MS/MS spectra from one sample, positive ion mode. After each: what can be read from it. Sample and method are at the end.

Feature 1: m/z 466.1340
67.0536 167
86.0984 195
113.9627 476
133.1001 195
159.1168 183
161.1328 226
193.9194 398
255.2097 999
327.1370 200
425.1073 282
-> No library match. No confident formula. Small ions: 161.1328 C12H17+, 159.1168 C12H15+.

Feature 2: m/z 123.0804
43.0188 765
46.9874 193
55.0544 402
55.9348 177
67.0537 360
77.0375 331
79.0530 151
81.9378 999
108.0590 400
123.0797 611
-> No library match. No confident formula. Neutral losses: C2H6O to 77.0375. Small ions: 67.0537 C5H7+, 55.0544 C4H7+, 43.0188 C2H3O+.

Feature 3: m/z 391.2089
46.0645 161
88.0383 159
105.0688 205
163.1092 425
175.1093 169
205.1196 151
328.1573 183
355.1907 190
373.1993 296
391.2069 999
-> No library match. No confident formula. Neutral losses: H2O to 373.1993. Small ions: 88.0383 C3H6NO2+, 46.0645 C2H8N+.

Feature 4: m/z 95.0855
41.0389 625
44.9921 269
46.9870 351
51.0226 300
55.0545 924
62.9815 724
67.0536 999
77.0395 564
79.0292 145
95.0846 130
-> Ion formula probably C7H11+. This spectrum alone may not be enough to confirm it. Confidence 0.79.
Assigned peaks: 95.0846 = precursor; 67.0536 = C5H7+ (loss of C2H4); 55.0545 = C4H7+ (loss of C3H4); 51.0226 = C4H3+ (loss of C3H8); 41.0389 = C3H5+ (loss of C4H6)

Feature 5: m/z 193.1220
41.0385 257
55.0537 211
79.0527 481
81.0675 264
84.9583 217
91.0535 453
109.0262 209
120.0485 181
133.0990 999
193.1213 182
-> Ion formula C12H17O2+; adduct and structure open. Much of the strong signal is not assigned to this ion.

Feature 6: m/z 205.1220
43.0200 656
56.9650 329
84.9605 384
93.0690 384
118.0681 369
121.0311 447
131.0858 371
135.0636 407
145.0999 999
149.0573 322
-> Ion formula C13H17O2+; adduct and structure open. Much of the strong signal is not assigned to this ion.

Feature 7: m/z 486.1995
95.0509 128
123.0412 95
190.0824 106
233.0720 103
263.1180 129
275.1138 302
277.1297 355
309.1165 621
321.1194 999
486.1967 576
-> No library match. No confident formula.

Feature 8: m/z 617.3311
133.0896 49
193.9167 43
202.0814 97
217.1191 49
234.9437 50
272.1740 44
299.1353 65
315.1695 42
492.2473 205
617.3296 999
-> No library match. No confident formula.

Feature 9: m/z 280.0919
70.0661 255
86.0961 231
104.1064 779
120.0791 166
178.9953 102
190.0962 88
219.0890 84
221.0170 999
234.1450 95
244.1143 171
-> Likely Glycero-3-phosphocholine, C[N+](C)(C)CCOP(=O)([O-])OCC(O)CO (C8H20NO6P, [M+Na]+). Confidence 0.83.
Chance of each structure for C8H20NO6P [M+Na]+: Glycero-3-phosphocholine, C[N+](C)(C)CCOP(=O)([O-])OCC(O)CO (83%); beta-glycerylphosphocholine, C[N+](C)(C)CCOP(=O)([O-])OC(CO)CO (4%); something else (13%)
Assigned peaks: 221.0170 = C5H11NaO6P+ from *CCOP(=O)([O-])OCC(O)CO; 104.1064 = C5H14NO+ choline; 86.0961 = C5H12N+ (loss of C3H8NaO6P); 70.0661 = C4H8N+

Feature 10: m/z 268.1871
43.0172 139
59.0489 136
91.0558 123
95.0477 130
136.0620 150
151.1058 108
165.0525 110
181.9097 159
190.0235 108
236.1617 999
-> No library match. No confident formula. Neutral losses: CH4O to 236.1617. Small ions: 59.0489 C3H7O+, 43.0172 C2H3O+.

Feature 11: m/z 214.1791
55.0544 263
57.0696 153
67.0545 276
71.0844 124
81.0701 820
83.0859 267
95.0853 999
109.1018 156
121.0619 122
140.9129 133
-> Likely formula C12H20O2 ([M+NH4]+, ion C12H24NO2+). Confidence 0.83.
Assigned peaks: 109.1018 = C8H13+ (loss of C4H11NO2); 95.0853 = C7H11+ (loss of C5H13NO2); 83.0859 = C6H11+ (loss of C6H13NO2); 81.0701 = C6H9+ (loss of C6H15NO2); 71.0844 = C5H11+ (loss of C7H13NO2); 67.0545 = C5H7+ (loss of C7H17NO2); 57.0696 = C4H9+ (loss of C8H15NO2); 55.0544 = C4H7+ (loss of C8H17NO2)

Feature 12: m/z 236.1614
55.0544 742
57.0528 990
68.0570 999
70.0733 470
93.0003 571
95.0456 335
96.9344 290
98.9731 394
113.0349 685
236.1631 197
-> Ion formula C12H23NNaO2+; adduct and structure open. Another ion of the same compound would help confirm this. Much of the strong signal is not assigned to this ion.

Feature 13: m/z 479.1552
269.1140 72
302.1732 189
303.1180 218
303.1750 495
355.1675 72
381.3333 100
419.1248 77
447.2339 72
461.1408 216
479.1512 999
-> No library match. No confident formula.

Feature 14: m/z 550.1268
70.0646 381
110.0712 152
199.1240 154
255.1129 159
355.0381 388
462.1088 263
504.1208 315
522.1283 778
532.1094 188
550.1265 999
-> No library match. Ranked ion formulas (unconfirmed): C27H24N3O8S+ (score 0.09, explains 82%). Neutral losses: CH2O2 to 504.1208. Small ions: 70.0646 C4H8N+.

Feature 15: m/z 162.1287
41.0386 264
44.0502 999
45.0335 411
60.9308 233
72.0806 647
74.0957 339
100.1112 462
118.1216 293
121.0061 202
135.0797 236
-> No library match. No confident formula. Small ions: 100.1112 C6H14N+, 74.0957 C4H12N+, 44.0502 C2H6N+, 41.0386 C3H5+.

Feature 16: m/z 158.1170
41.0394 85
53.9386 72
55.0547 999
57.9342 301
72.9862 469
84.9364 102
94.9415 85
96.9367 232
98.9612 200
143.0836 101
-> Ion formula probably C8H16NO2+. Much of the strong signal is not assigned to this ion.

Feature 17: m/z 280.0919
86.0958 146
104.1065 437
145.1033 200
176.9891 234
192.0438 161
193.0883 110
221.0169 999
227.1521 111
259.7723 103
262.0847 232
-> Tentatively Glycero-3-phosphocholine, C[N+](C)(C)CCOP(=O)([O-])OCC(O)CO (C8H20NO6P, [M+Na]+). Confidence 0.62.
Chance of each structure for C8H20NO6P [M+Na]+: Glycero-3-phosphocholine, C[N+](C)(C)CCOP(=O)([O-])OCC(O)CO (62%); beta-glycerylphosphocholine, C[N+](C)(C)CCOP(=O)([O-])OC(CO)CO (10%); something else (28%)
Assigned peaks: 221.0169 = C5H11NaO6P+ (loss of C3H9N); 104.1065 = C5H14NO+ (loss of C3H6NaO5P); 86.0958 = C5H12N+ (loss of C3H8NaO6P)

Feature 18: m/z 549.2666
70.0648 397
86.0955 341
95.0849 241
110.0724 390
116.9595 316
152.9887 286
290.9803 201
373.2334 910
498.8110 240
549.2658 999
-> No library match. No confident formula. Neutral losses: C6H8O6 to 373.2334. Small ions: 86.0955 C5H12N+, 70.0648 C4H8N+.

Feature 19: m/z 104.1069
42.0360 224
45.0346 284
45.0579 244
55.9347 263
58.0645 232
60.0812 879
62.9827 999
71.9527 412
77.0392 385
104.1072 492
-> Ion formula C5H14NO+; adduct and structure open. May be an in-source fragment.

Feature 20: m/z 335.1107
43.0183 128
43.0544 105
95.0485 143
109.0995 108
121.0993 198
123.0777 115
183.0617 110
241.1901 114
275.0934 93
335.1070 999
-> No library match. No confident formula. Small ions: 43.0544 C3H7+, 43.0183 C2H3O+.

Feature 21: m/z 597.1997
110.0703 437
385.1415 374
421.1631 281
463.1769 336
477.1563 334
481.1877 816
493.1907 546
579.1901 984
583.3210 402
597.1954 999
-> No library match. Ranked ion formulas (unconfirmed): C26H31F2N4O10+ (score 0.18, explains 86%). Neutral losses: H2O to 579.1901.

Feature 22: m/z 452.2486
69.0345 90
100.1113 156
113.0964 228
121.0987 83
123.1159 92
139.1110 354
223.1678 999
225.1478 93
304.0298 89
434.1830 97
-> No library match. No confident formula. Small ions: 100.1113 C6H14N+, 69.0345 C4H5O+.

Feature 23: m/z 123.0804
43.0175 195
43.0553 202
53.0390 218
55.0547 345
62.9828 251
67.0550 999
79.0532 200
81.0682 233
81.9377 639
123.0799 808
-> Likely formula C8H10O ([M+H]+, ion C8H11O+). Confidence 0.76.
Assigned peaks: 123.0799 = precursor; 79.0532 = C6H7+ (loss of C2H4O); 67.0550 = C5H7+ (loss of C3H4O); 55.0547 = C4H7+ (loss of C4H4O); 53.0390 = C4H5+ (loss of C4H6O); 43.0553 = C3H7+ (loss of C5H4O); 43.0175 = C2H3O+ (loss of C6H8)

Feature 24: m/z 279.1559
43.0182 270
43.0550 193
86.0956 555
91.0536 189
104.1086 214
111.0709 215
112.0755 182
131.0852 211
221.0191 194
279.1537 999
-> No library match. No confident formula. Small ions: 86.0956 C5H12N+, 43.0550 C3H7+, 43.0182 C2H3O+.

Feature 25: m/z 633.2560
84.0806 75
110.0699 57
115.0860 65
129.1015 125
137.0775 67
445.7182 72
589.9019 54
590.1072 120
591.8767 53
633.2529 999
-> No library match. No confident formula. Small ions: 115.0860 C5H11N2O+, 84.0806 C5H10N+.

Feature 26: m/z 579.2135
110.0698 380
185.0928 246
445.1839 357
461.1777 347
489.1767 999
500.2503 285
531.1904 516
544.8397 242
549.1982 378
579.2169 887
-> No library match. No confident formula.

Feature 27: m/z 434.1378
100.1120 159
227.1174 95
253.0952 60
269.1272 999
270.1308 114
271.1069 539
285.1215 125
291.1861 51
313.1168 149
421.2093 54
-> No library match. Ranked ion formulas (unconfirmed): C20H24N3O6S+ (score 0.38, explains 83%). Small ions: 100.1120 C6H14N+.

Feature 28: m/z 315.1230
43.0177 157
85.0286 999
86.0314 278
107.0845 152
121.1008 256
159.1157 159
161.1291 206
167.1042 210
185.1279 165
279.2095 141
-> Ion formula probably C18H19O5+. This spectrum alone may not be enough to confirm it. Confidence 0.53.
Chance of each structure for C18H18O5 [M+H]+: 5-Hydroxyenterolactone, O=C1OCC(Cc2cccc(O)c2)C1Cc1cc(O)cc(O)c1 (13%); 6-Hydroxyenterolactone, O=C1OCC(Cc2cccc(O)c2)C1Cc1cc(O)ccc1O (4%); 4-Hydroxyenterolactone, O=C1OCC(Cc2cccc(O)c2)C1Cc1ccc(O)c(O)c1 (3%); something else (80%)
Assigned peaks: 159.1157 = C12H15+ (loss of C6H4O5); 121.1008 = C9H13+ (loss of C9H6O5); 107.0845 = C8H11+; 85.0286 = C4H5O2+; 43.0177 = C2H3O+

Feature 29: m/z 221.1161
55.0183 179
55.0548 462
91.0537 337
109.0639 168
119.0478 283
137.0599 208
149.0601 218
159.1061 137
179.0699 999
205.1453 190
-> Likely formula C13H16O3 ([M+H]+, ion C13H17O3+). Confidence 0.83.
Chance of each structure for C13H16O3 [M+H]+: 2-methoxy-5-methyl-6-all-trans-polyprenylbenzoquinone, COC1=CC(=O)C(C)=C(CC=C(C)C)C1=O (19%); something else (81%)
Assigned peaks: 179.0699 = C10H11O3+ (loss of C3H6); 149.0601 = C9H9O2+ (loss of C4H8O); 137.0599 = C8H9O2+ (loss of C5H8O); 119.0478 = C8H7O+ (loss of C5H10O2); 109.0639 = C7H9O+ (loss of C6H8O2); 91.0537 = C7H7+ (loss of C6H10O3); 55.0548 = C4H7+ (loss of C9H10O3); 55.0183 = C3H3O+ (loss of C10H14O2)

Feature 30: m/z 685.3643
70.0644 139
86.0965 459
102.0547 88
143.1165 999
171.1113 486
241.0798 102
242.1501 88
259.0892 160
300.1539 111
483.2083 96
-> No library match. No confident formula. Small ions: 102.0547 C4H8NO2+, 86.0965 C5H12N+, 70.0644 C4H8N+.

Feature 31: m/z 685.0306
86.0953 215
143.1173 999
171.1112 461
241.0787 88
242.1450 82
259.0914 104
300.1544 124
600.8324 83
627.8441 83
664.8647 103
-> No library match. No confident formula. Small ions: 86.0953 C5H12N+.

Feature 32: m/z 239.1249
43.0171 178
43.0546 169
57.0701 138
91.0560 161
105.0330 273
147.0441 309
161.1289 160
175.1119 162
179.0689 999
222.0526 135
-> Likely formula C11H20O4 ([M+Na]+, ion C11H20NaO4+). Confidence 0.70.
Chance of each structure for C11H20O4 [M+Na]+: Undecanedioic acid, O=C(O)CCCCCCCCCC(=O)O (24%); 10-Methoxy-10-oxodecanoic acid, COC(=O)CCCCCCCCC(=O)O (9%); azelaic acid monoethyl ester, CCOC(=O)CCCCCCCC(=O)O (6%); something else (61%)
Assigned peaks: 179.0689 = C8H12NaO3+ (loss of C3H8O); 105.0330 = C7H5O+ (loss of C4H15NaO3); 57.0701 = C4H9+ (loss of C7H11NaO4); 43.0546 = C3H7+ (loss of C8H13NaO4); 43.0171 = C2H3O+ (loss of C9H17NaO3)

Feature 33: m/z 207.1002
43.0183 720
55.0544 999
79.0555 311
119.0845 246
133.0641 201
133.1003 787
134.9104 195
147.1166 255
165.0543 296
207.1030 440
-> Ion formula probably C12H15O3+. Confidence 0.81.
Assigned peaks: 207.1030 = precursor; 165.0543 = C9H9O3+ (loss of C3H6); 133.1003 = C10H13+ (loss of C2H2O3); 133.0641 = C9H9O+ (loss of C3H6O2); 119.0845 = C9H11+ (loss of C3H4O3); 55.0544 = C4H7+ (loss of C8H8O3); 43.0183 = C2H3O+ (loss of C10H12O2)

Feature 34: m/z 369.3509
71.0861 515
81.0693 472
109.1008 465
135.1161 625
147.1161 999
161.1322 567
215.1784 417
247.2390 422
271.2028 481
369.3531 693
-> [M+H-H2O]+ of C27H46O; a weak lead is Cholesterol, CC(C)CCCC(C)C1CCC2C3CC=C4CC(O)CCC4(C)C3CCC12C or something close to it. Confidence 0.54.
Chance of each structure: CC(C)CCCC(C)C1CCC2C3C=CC4=CCCCC4(C)C3CCC12C as [M+H]+ (7%); Cholesterol, CC(C)CCCC(C)C1CCC2C3CC=C4CC(O)CCC4(C)C3CCC12C as [M+H-H2O]+ (4%); something else (89%)
Assigned peaks: 369.3531 = precursor; 215.1784 = C16H23+ (loss of C11H22); 161.1322 = C12H17+; 147.1161 = C11H15+; 135.1161 = C10H15+; 109.1008 = C8H13+; 81.0693 = C6H9+; 71.0861 = C5H11+

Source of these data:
Source: Homo sapiens
Acquired on: 6545 Q-TOF LC/MS
Study: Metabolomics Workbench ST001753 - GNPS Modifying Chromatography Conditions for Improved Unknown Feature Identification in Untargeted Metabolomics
